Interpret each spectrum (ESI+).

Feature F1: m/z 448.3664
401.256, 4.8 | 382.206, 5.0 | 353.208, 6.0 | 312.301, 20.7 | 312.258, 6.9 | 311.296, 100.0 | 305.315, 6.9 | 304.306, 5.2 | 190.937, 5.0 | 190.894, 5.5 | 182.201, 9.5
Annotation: Ion formula probably C24H50NO6+. Another ion of the same compound would help confirm this. Observed at 484 s.

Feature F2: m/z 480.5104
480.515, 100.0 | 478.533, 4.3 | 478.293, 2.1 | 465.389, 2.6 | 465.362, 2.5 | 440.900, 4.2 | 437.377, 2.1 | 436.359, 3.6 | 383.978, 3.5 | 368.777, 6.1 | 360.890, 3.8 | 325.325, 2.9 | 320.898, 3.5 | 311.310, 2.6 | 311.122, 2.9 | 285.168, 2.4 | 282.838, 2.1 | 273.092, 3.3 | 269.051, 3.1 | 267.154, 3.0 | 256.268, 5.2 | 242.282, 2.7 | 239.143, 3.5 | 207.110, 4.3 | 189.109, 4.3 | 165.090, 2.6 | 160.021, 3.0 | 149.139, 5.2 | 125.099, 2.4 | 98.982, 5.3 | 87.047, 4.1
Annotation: Ion formula probably C32H66NO+. This scan alone may not settle the call. Observed at 565 s.

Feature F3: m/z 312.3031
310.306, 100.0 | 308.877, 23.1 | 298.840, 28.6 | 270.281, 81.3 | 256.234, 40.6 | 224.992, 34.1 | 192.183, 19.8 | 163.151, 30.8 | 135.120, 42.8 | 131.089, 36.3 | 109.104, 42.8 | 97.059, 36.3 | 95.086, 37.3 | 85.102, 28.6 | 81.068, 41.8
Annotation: Fragments with one fitting formula: 95.086 C7H11+, 85.102 C6H13+. Observed at 485 s.

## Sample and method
Sample origin: Homo sapiens
Mass spectrometer: maXis
Study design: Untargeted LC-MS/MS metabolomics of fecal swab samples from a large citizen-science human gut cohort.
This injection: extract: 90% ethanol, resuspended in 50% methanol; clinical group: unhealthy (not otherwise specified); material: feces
Title: AmericanGut3K dataset
